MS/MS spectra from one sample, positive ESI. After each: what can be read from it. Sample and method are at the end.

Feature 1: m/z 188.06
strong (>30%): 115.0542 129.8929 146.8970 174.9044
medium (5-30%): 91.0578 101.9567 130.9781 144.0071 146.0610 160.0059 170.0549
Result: Likely inorganic or metal-containing ion. Confidence 0.80. Retention 4.9 min.

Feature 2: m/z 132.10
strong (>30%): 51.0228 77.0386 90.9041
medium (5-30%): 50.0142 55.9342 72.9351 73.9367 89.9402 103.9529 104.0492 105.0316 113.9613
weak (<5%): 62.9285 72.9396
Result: Not annotated. Retention 4.9 min.

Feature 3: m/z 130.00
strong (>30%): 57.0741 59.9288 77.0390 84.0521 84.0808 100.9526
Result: Likely inorganic or metal-containing ion. This scan alone may not settle the call. Confidence 0.78. Retention 4.9 min.

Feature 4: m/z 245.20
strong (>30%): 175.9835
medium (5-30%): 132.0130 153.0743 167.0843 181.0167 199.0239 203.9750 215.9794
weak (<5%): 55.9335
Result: Likely inorganic or metal-containing ion. This scan alone may not settle the call. Confidence 0.78. Retention 4.9 min.

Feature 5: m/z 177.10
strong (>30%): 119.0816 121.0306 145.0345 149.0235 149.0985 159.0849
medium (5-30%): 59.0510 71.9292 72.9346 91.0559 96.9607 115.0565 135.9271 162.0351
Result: Fragments with one fitting formula: 119.0816 C4H11N2O2+. Retention 4.9 min.

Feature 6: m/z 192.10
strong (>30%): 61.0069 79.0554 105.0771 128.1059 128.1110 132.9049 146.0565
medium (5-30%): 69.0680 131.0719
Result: Likely inorganic or metal-containing ion. This scan alone may not settle the call. Confidence 0.78. Retention 4.9 min.

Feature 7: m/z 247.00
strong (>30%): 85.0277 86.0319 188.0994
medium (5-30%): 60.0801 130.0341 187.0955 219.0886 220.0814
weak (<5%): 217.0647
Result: Likely inorganic or metal-containing ion. This scan alone may not settle the call. Confidence 0.78. Retention 4.9 min.

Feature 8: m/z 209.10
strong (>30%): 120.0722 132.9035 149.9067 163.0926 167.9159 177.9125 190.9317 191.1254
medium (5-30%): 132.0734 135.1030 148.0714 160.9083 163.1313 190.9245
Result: Likely inorganic or metal-containing ion. This scan alone may not settle the call. Confidence 0.78. The spectrum may be mixed. Retention 4.9 min.

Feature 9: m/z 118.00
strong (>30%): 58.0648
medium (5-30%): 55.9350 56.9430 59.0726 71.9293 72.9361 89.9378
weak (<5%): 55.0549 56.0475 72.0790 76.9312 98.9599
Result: Likely inorganic or metal-containing ion. Confidence 0.80. Retention 4.9 min.

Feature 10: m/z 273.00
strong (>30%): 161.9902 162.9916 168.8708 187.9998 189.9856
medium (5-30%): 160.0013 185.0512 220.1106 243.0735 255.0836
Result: Likely inorganic or metal-containing ion. This scan alone may not settle the call. Confidence 0.78. Retention 4.9 min.

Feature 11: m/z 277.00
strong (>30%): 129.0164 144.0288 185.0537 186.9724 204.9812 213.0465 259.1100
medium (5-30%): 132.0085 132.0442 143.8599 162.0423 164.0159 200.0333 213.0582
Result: Likely inorganic or metal-containing ion. This scan alone may not settle the call. Confidence 0.78. Retention 4.9 min.

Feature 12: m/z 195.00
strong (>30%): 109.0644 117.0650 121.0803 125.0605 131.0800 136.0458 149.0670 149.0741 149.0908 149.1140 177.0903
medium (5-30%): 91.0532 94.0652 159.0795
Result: No annotation. Retention 4.9 min.

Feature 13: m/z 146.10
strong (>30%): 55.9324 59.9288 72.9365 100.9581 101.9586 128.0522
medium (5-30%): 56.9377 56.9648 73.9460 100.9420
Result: Likely inorganic or metal-containing ion. Confidence 0.80. Retention 4.9 min.

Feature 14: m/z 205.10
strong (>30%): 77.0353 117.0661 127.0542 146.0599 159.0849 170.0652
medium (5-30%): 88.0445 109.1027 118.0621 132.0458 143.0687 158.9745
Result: Fragments with one fitting formula: 127.0542 C10H7+, 117.0661 C4H9N2O2+. The spectrum may be mixed. Retention 4.9 min.

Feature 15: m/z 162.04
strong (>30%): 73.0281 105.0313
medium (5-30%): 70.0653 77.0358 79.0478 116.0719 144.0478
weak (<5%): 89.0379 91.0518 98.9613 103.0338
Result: Fragments with one fitting formula: 73.0281 C3H5O2+. Retention 4.9 min.

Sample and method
Organism or sample type: Mus musculus
Instrument: ABI Sciex 5600 TripleTOF
Run details: treatment: none (chow diet); material: serum; genotype: Ahr heterozygous (Ahr+/-); chromatography: Reversed phase; ACQUITY UPLC BEH C18 (100 x 2.1mm,1.7um)
Project: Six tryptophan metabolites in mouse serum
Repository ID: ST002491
